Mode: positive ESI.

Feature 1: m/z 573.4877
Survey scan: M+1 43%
strong (>30%): 81.0702 [C6H9+] 95.0859 [C7H11+] 91.9506 121.1018 [C9H13+] 573.4853 [C37H65O4+ (precursor)] 135.1172 [C10H15+] 97.1011 [C7H13+] 109.1016 [C8H13+] 149.1341 [C11H17+] 367.3458
medium (5-30%): 280.8857 65.9127 69.0701 [C5H9+] 310.9478 84.0670
Annotation: Tentative composition C37H65O4+. This spectrum alone may not be enough to confirm it. Elutes at 1045 s. Collision energy 27.5.

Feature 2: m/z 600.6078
strong (>30%): 264.2692 [C18H34N+]
medium (5-30%): 81.0702 [C6H9+] 91.9539 250.2546 [C17H32N+] 95.0857 [C7H11+]
weak (<5%): 91.9475 264.2406 93.0699 544.4801
Annotation: Tentative composition C41H78NO+. Another ion of the same compound would help confirm this. The spectrum may be mixed. Elutes at 1045 s. Collision energy 27.5.

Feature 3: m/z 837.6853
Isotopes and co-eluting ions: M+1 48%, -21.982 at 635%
strong (>30%): 654.6173 91.9501 778.6057 [C44H86NNaO6P+ (C3H9N lost)] 86.0968 [C5H12N+]
medium (5-30%): 576.9510 146.9820 [C2H5NaO4P+] 658.3221 619.7243 376.7741
Annotation: A weak lead: SM 42:1;O2, C47H95N2O6P, [M+Na]+. Elutes at 1047 s. Collision energy 27.5.

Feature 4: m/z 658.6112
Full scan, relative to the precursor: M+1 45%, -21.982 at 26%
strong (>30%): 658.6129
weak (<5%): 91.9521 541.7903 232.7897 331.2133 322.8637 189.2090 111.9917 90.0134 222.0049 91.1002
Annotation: Tentative composition C41H81NNaO3+. Another ion of the same compound would help confirm this. Elutes at 1049 s. Collision energy 27.5.

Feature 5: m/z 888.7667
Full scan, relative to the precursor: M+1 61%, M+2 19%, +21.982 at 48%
strong (>30%): 573.4861 [C37H65O4+] 599.5040 [C39H67O4+] 91.9490 95.0857 [C7H11+] 91.9552 81.0703 [C6H9+] 109.1019 [C8H13+] 67.0546 [C5H7+] 818.1921 121.1007 [C9H13+] 337.2723 [C21H37O3+] 263.2372 [C18H31O+] 83.0857 [C6H11+] 337.2343
Annotation: Tentative composition C55H102NO7+. Elutes at 1049 s. Collision energy 27.5.

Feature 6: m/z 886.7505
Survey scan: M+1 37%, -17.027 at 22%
strong (>30%): 589.4850 [C37H65O5+] 599.5023 [C39H67O4+] 95.0862 [C7H11+] 91.9533 601.5198 [C39H69O4+]
medium (5-30%): 135.1179 [C10H15+] 81.0702 [C6H9+] 67.0548 [C5H7+] 109.1012 [C8H13+] 99.0811 [C6H11O+] 123.1171 [C9H15+] 121.1021 [C9H13+] 93.0706 [C7H9+] 83.0861 [C6H11+] 147.1178 [C11H15+] 207.2124 [C15H27+] 97.1017 [C7H13+] 69.0703 [C5H9+] 421.4472 71.0858 [C5H11+] 133.1014 [C10H13+] 655.4426
Annotation: Tentative composition C55H100NO7+. Elutes at 1051 s. Collision energy 27.5.

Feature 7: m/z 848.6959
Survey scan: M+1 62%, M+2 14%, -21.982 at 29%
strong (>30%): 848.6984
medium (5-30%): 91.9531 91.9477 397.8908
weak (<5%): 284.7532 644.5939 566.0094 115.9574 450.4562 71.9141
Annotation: The ion is C49H95NNaO8+. Another ion of the same compound would help confirm this. Elutes at 1051 s. Collision energy 27.5.

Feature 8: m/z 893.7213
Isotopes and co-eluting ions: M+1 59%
strong (>30%): 893.7224 [C55H98NaO7+ (precursor)]
medium (5-30%): 613.4820 637.4818 [C39H66NaO5+] 319.2253
weak (<5%): 597.4874 575.5046 91.9513 81.0702 [C6H9+] 95.0859 [C7H11+] 301.2155 611.4650 109.1020 [C8H13+] 67.0547 [C5H7+] 107.0859 [C8H11+] 293.2110 599.5040 135.1176 [C10H15+] 83.0858 [C6H11+] 337.2756 [C21H37O3+] 573.4915 615.5013 295.2255
Annotation: Tentative composition C55H98NaO7+. Elutes at 1053 s. Collision energy 27.5.

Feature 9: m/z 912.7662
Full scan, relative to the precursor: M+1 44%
strong (>30%): 599.5060 [C39H67O4+] 615.4995 [C39H67O5+] 95.0859 [C7H11+] 81.0702 [C6H9+] 99.0809 [C6H11O+] 279.2326 [C18H31O2+] 67.0546 [C5H7+] 147.1173 [C11H15+]
medium (5-30%): 121.1019 [C9H13+] 165.1275 [C11H17O+] 91.9528 109.1016 [C8H13+] 71.0858 [C5H11+] 123.1174 [C9H15+] 163.1490 [C12H19+] 93.0702 [C7H9+] 83.0859 [C6H11+] 261.2222 [C18H29O+] 135.1174 [C10H15+] 263.2379 [C18H31O+] 119.0859 [C9H11+] 149.1332 [C11H17+]
Annotation: Tentative composition C57H102NO7+. Elutes at 1053 s. Collision energy 27.5.

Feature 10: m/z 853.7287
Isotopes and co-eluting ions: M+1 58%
strong (>30%): 597.4898 [C39H65O4+] 853.7301 [C55H97O6+ (precursor)] 95.0858 [C7H11+] 81.0702 [C6H9+] 261.2223 [C18H29O+] 109.1018 [C8H13+] 85.1015 [C6H13+] 541.4636 [C36H61O3+] 313.2767 [C19H37O3+] 83.0857 [C6H11+] 523.4516 [C36H59O2+] 71.0858 [C5H11+]
medium (5-30%): 91.9495 123.1173 [C9H15+] 67.0546 [C5H7+] 121.1018 [C9H13+] 69.0701 [C5H9+] 243.2110 [C18H27+] 97.1015 [C7H13+] 149.1325 [C11H17+] 575.5043 [C37H67O4+] 135.1174 [C10H15+]
Annotation: Tentative composition C55H97O6+. Elutes at 1053 s. Collision energy 27.5.

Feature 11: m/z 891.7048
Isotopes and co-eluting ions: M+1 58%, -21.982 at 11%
strong (>30%): 891.7075 [C55H96NaO7+ (precursor)]
medium (5-30%): 611.4651 293.2096 [C16H30NaO3+] 291.1928 [C16H28NaO3+] 99.0789 609.4489
weak (<5%): 91.9540 95.0861 [C7H11+] 319.2281 [C20H31O3+] 635.4697 [C39H64NaO5+] 81.0704 [C6H9+] 621.4908 837.9883 613.4861 398.2509 67.9402 282.8770 259.8109 292.0031 67.0549 [C5H7+]
Annotation: Tentative composition C55H96NaO7+. Elutes at 1053 s. Collision energy 27.5.

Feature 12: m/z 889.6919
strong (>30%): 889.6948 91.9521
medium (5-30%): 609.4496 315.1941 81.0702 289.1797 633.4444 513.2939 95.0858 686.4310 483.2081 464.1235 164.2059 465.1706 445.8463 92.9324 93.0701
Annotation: By mass alone: 95.0858 C7H11+, 93.0701 C7H9+, 81.0702 C6H9+. No formula scored well. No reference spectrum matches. The spectrum may be mixed. Elutes at 1053 s. Collision energy 27.5.

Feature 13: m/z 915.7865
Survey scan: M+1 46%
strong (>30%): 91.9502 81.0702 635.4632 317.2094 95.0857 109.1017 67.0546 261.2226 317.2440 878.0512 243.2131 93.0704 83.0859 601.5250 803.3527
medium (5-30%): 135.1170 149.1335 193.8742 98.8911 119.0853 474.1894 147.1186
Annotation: By mass alone: 149.1335 C11H17+, 147.1186 C11H15+, 135.1170 C10H15+, 109.1017 C8H13+, 95.0857 C7H11+, 93.0704 C7H9+, 83.0859 C6H11+, 81.0702 C6H9+, 67.0546 C5H7+. No formula scored well. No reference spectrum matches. Elutes at 1055 s. Collision energy 27.5.

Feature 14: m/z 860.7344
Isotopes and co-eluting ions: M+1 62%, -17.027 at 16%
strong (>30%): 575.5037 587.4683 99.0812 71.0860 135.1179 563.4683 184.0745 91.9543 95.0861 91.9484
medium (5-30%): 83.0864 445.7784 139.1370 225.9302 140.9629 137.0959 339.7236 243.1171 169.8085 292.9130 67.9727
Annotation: By mass alone: 135.1179 C10H15+, 95.0861 C7H11+, 83.0864 C6H11+, 71.0860 C5H11+. No formula scored well. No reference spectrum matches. Elutes at 1056 s. Collision energy 27.5.

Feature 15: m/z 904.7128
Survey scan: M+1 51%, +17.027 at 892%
strong (>30%): 184.0737 [C5H15NO4P+]
medium (5-30%): 91.9540 510.4526 [C31H60NO4+] 360.4035 393.3423
weak (<5%): 288.9356 131.9206 334.2956 [C18H40NO4+]
Annotation: Probably PC O-46:6, C54H98NO7P, as [M+H]+. Elutes at 1056 s. Collision energy 27.5.

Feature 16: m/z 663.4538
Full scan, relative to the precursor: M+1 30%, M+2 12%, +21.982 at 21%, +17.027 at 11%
strong (>30%): 495.2683 [C30H40O4P+] 551.3284 [C34H48O4P+]
medium (5-30%): 91.9495 439.2056 [C26H32O4P+] 607.3865 202.2551 235.2620 482.7856
Annotation: [M+H]+ of C42H63O4P; probably Tris(2,4-di-tert-butylphenyl)phosphate, CC(C)(C)c1ccc(OP(=O)(Oc2ccc(C(C)(C)C)cc2C(C)(C)C)Oc2ccc(C(C)(C)C)cc2C(C)(C)C)c(C(C)(C)C)c1 or a near isomer. Elutes at 1058 s. Collision energy 27.5.
Ranked candidates for C42H63O4P [M+H]+: Tris(2,4-di-tert-butylphenyl)phosphate, CC(C)(C)c1ccc(OP(=O)(Oc2ccc(C(C)(C)C)cc2C(C)(C)C)Oc2ccc(C(C)(C)C)cc2C(C)(C)C)c(C(C)(C)C)c1 (39%); tris(3,5-ditert-butylphenyl) phosphate, CC(C)(C)c1cc(OP(=O)(Oc2cc(C(C)(C)C)cc(C(C)(C)C)c2)Oc2cc(C(C)(C)C)cc(C(C)(C)C)c2)cc(C(C)(C)C)c1 (4%); something else (57%)

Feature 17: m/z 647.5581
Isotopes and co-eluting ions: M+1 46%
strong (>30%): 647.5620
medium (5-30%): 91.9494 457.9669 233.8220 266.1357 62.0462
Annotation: Likely inorganic or metal-containing ion. Elutes at 1058 s. Collision energy 27.5.

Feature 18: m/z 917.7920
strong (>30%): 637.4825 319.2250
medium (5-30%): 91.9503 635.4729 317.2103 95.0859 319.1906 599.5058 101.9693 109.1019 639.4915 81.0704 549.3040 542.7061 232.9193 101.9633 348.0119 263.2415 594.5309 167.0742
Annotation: By mass alone: 109.1019 C8H13+, 95.0859 C7H11+, 81.0704 C6H9+. No formula scored well. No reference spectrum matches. The spectrum may be mixed. Elutes at 1058 s. Collision energy 27.5.

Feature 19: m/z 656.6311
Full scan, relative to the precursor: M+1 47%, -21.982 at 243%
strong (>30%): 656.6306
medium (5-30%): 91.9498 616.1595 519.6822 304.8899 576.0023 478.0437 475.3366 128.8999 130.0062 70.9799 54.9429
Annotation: The ion is C42H83NNaO2+. Another ion of the same compound would help confirm this. Elutes at 1058 s. Collision energy 27.5.

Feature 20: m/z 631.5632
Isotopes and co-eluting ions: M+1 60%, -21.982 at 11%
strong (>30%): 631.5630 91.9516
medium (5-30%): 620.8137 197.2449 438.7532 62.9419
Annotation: Likely inorganic or metal-containing ion. Elutes at 1058 s. Collision energy 27.5.

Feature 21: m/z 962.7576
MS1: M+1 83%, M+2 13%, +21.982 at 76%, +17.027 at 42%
strong (>30%): 282.2798 [C18H36NO+]
medium (5-30%): 91.9544 91.9478 809.9070 421.2834 365.3444 [C24H45O2+] 99.0808 [C6H11O+] 148.1248 199.9478
Annotation: Tentative composition C57H105NO8P+. Elutes at 1058 s. Collision energy 27.5.
Ranked candidates for C57H104NO8P [M+H]+: CCC=CCC=CCC=CCC=CCCCCC(=O)OC(COC=CCCCCCCCCCCCCCCCC)COP(=O)(O)OCCNC(=O)CCCCCCCCCCCCCCC (10%); something else (90%)

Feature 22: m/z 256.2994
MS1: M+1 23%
strong (>30%): 256.3006 [C17H38N+ (precursor)]
weak (<5%): 60.0812 [C3H10N+] 152.0347
Annotation: Tentative composition C17H38N+. A better scan would help confirm this. Elutes at 1060 s. Collision energy 27.5.

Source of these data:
Source: Mus musculus
Instrument: Thermo Q Exactive Orbitrap
This injection: material: blood plasma; treatment: vehicle; medium: control diet; sample source: Plasma
Dataset: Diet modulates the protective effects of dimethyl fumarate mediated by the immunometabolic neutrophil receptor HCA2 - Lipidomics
